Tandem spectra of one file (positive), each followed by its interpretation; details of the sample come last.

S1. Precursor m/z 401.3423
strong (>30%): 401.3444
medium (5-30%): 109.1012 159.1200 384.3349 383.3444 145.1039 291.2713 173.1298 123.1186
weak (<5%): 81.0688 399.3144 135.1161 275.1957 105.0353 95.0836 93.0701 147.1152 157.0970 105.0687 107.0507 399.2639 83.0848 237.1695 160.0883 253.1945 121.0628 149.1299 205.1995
Small ions: 109.1012 C8H13+, 93.0701 C7H9+. RT = 469 s

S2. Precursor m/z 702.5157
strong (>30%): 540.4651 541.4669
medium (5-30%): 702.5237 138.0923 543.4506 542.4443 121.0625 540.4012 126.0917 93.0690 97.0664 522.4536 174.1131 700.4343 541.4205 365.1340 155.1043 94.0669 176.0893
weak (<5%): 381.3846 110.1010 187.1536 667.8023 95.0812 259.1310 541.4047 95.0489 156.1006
Small ions: 174.1131 C8H16NO3+, 126.0917 C7H12NO+. RT = 454 s

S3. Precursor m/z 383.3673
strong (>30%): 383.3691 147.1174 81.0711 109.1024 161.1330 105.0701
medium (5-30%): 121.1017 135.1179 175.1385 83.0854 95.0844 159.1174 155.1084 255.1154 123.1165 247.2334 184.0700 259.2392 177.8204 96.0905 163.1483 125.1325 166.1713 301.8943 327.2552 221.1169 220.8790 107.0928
Tentative composition C28H47+. RT = 463 s

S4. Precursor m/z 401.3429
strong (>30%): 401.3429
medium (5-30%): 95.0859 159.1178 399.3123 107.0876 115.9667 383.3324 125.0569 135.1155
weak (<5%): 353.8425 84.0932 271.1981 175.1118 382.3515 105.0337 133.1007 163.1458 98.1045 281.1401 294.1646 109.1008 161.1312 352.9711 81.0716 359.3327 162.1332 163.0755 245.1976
Tentative composition C27H45O2+. RT = 470 s

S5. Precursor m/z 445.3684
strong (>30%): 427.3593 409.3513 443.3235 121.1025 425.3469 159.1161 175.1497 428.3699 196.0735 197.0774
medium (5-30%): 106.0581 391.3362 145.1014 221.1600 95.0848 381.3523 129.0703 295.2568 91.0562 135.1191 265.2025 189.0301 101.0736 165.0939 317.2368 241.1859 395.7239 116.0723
Neutral losses: 3 H2O to 391.3362, CH2O2 + H2O to 381.3523. Small ions: 145.1014 C11H13+, 129.0703 C10H9+. RT = 459 s

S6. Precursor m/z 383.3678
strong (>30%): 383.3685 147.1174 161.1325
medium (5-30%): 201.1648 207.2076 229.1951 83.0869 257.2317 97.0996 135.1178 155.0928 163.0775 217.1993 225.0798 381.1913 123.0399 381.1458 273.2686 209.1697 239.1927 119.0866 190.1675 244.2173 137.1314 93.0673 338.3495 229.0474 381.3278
Ion formula C28H47+; adduct and structure open. RT = 462 s

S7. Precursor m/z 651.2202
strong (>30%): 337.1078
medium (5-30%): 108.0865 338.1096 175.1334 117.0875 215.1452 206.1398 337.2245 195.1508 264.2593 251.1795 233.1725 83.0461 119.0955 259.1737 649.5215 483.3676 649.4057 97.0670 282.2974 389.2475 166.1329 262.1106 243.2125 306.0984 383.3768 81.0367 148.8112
Tentative composition C36H36NaO10+. RT = 470 s.
Peak assignments: 83.0461 = C3H8NaO+; 175.1334 = C9H19O3+; 251.1795 = C19H23+; 337.1078 = C20H17O5+

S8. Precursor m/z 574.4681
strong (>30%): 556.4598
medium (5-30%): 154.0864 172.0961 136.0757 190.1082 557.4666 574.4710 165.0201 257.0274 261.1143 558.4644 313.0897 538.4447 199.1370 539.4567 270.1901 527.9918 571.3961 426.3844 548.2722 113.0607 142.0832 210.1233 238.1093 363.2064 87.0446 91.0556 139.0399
Tentative composition C32H64NO7+. RT = 463 s.
Peak assignments: 87.0446 = C4H7O2+; 113.0607 = C6H9O2+; 136.0757 = C8H10NO+; 139.0399 = C7H7O3+; 154.0864 = C8H12NO2+; 172.0961 = C8H14NO3+; 190.1082 = C8H16NO4+; 556.4598 = C32H62NO6+ loss of H2O; 574.4710 = C32H64NO7+ (precursor)

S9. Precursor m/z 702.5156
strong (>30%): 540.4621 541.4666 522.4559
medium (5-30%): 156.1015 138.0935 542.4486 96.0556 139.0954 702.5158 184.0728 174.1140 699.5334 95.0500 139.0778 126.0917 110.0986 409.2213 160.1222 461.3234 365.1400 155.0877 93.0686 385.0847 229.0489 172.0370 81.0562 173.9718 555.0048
Neutral losses: C6H10O5 to 540.4621. Small ions: 126.0917 C7H12NO+, 96.0556 C4H6N3+. RT = 457 s

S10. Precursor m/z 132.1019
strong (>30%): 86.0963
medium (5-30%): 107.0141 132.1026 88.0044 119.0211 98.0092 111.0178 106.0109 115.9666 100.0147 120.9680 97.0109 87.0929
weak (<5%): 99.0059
Ion C6H14NO2+, likely [M+H]+ of C6H13NO2; structure open. Class: Carboxylic acids and derivatives. RT = 462 s.
Peak assignments: 86.0963 = C5H12N+ loss of CH2O2; 132.1026 = C6H14NO2+ (precursor)
Structure candidates for C6H13NO2 [M+H]+, most likely first: Leucine, CC(C)CC(N)C(=O)O 0.29; Isoleucine, CCC(C)C(N)C(=O)O 0.04; not listed 0.67

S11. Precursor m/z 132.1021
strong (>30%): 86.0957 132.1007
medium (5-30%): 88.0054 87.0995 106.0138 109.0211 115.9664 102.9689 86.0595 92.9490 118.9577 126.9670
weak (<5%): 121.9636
Ion C6H14NO2+, likely [M+H]+ of C6H13NO2; structure open. Class: Carboxylic acids and derivatives. A better scan would help confirm this. RT = 466 s.
Peak assignments: 86.0595 = C4H8NO+ loss of C2H6O; 86.0957 = C5H12N+ loss of CH2O2; 132.1007 = C6H14NO2+ (precursor)
Structure candidates for C6H13NO2 [M+H]+, most likely first: Leucine, CC(C)CC(N)C(=O)O 0.47; Isoleucine, CCC(C)C(N)C(=O)O 0.06; not listed 0.47

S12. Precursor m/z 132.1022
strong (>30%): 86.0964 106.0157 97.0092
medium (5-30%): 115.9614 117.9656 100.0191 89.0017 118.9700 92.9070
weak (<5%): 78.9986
Ion C6H14NO2+, likely [M+H]+ of C6H13NO2; structure open. Much of the strong signal is not assigned to this ion. RT = 465 s

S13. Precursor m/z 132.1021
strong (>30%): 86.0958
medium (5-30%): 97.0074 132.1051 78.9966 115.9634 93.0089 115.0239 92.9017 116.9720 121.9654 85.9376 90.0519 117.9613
Tentatively Leucine, CC(C)CC(N)C(=O)O or a related isomer (C6H13NO2, [M+H]+). Class: Carboxylic acids and derivatives. RT = 461 s.
Peak assignments: 86.0958 = C5H12N+ loss of CH2O2
Structure candidates for C6H13NO2 [M+H]+, most likely first: Leucine, CC(C)CC(N)C(=O)O 0.51; Isoleucine, CCC(C)C(N)C(=O)O 0.06; not listed 0.43

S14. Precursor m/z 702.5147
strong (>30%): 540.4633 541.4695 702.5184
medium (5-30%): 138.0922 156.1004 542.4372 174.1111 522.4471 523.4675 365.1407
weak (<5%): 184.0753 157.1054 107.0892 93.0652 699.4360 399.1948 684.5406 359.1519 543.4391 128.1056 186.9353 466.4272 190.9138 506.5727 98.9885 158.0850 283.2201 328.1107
A weak lead: HexCer 32:2;O4, C38H71NO10, [M+H]+. RT = 455 s.
Peak assignments: 138.0922 = C8H12NO+; 184.0753 = C12H10NO+; 540.4633 = C32H62NO5+; 702.5184 = C38H72NO10+ (precursor)

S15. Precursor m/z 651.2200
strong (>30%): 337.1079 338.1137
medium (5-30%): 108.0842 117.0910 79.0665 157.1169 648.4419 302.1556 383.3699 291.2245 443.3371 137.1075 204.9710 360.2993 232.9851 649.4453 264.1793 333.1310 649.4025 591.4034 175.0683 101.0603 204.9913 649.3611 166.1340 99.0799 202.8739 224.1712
Tentative composition C36H36NaO10+. A better scan would help confirm this. RT = 463 s.
Peak assignments: 99.0799 = C6H11O+; 101.0603 = C5H9O2+; 117.0910 = C6H13O2+; 333.1310 = C16H22NaO6+; 337.1079 = C20H17O5+

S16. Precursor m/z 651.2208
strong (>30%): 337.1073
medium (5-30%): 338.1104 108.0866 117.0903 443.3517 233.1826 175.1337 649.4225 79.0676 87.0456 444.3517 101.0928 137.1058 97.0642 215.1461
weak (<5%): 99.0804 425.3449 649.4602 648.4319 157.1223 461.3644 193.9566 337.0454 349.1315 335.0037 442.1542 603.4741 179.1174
Tentative composition C36H36NaO10+. RT = 461 s.
Peak assignments: 97.0642 = C6H9O+; 99.0804 = C6H11O+; 117.0903 = C6H13O2+; 157.1223 = C9H17O2+; 175.1337 = C9H19O3+; 337.1073 = C20H17O5+

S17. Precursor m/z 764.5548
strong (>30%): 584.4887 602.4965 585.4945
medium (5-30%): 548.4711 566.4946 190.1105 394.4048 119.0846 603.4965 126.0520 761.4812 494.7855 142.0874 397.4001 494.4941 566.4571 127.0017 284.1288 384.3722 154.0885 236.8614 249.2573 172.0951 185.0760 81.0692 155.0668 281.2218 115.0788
No confident match or formula. RT = 463 s

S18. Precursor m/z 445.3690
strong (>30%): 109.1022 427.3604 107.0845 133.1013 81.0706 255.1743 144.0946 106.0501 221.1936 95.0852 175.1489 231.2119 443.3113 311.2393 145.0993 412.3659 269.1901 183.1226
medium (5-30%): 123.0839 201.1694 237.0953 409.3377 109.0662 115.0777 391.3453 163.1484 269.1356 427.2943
Small ions: 163.1484 C12H19+, 133.1013 C10H13+, 106.0501 C3H8NO3+, 95.0852 C7H11+, 81.0706 C6H9+. RT = 457 s

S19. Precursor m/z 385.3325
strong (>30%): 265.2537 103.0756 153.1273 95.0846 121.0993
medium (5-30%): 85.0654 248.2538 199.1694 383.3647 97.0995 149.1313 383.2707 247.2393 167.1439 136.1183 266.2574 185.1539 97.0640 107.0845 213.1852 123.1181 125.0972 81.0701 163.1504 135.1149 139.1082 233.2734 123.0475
Likely the lipid MG 20:1 (C23H44O4, [M+H]+). RT = 467 s

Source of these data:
Source: Homo sapiens
Acquired on: maXis
Treatment: antibiotic use within <6 months
Material: stool
Clinical group: vaginal birth
Extract: 90% EtOH
Dataset: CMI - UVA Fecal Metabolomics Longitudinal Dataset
